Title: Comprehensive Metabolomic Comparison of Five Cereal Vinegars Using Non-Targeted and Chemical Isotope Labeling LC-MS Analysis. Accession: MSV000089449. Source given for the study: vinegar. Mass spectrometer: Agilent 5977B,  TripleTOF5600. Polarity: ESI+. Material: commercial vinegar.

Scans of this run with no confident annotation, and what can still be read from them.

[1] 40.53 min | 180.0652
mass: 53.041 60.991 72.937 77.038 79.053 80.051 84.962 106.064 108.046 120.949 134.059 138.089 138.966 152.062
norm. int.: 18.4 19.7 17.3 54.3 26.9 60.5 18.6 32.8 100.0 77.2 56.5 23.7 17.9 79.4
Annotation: Fragments with one fitting formula: 108.046 C6H6NO+, 77.038 C6H5+.

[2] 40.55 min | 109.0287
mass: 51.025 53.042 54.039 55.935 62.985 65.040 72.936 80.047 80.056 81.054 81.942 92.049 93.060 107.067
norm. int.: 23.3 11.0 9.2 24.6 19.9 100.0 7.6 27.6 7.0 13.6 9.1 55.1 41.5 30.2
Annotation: Best ion formula, uncertain: C6H5O2+. Much of the strong signal is not assigned to this ion.

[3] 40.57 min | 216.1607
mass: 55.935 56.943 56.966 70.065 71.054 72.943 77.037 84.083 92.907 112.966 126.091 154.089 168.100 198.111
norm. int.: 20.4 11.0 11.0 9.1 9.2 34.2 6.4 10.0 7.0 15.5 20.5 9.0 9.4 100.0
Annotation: Fragments with one fitting formula: 70.065 C4H8N+.

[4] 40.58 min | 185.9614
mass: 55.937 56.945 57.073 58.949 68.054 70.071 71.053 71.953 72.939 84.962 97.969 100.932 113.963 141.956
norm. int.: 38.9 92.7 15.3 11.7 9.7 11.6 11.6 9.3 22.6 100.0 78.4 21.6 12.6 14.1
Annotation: Reads as inorganic or metal-containing ion. (p = 0.80)

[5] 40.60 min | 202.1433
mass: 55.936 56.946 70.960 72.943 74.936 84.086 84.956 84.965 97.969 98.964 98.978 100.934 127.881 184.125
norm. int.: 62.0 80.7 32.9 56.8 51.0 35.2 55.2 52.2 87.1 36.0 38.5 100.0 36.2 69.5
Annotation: Best ion formula, uncertain: C10H20NO3+. Much of the strong signal is not assigned to this ion.

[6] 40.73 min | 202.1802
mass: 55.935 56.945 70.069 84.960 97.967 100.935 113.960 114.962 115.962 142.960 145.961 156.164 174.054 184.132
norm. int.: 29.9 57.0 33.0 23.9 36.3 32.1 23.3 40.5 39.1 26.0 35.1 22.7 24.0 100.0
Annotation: Best ion formula, uncertain: C11H24NO2+. Much of the strong signal is not assigned to this ion.

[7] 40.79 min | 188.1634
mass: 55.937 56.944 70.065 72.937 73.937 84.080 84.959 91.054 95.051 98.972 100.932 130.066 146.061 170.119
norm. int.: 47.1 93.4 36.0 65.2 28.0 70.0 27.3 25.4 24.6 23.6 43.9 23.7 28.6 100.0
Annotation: Fragments with one fitting formula: 84.080 C5H10N+, 70.065 C4H8N+. Often a marker: 84.080 (lysine or pipecolate immonium), 70.065 (proline immonium); isomers are possible.

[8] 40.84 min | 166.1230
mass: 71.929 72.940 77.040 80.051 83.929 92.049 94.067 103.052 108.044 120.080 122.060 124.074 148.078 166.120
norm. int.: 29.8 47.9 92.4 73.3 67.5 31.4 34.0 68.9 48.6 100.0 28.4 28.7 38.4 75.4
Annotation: Fragments with one fitting formula: 92.049 C6H6N+, 80.051 C5H6N+.

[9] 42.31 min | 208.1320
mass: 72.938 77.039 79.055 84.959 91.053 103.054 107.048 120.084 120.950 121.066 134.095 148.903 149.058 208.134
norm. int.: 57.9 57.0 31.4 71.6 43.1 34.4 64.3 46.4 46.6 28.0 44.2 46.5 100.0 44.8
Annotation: Best ion formula, uncertain: C12H18NO2+. Much of the strong signal is not assigned to this ion.
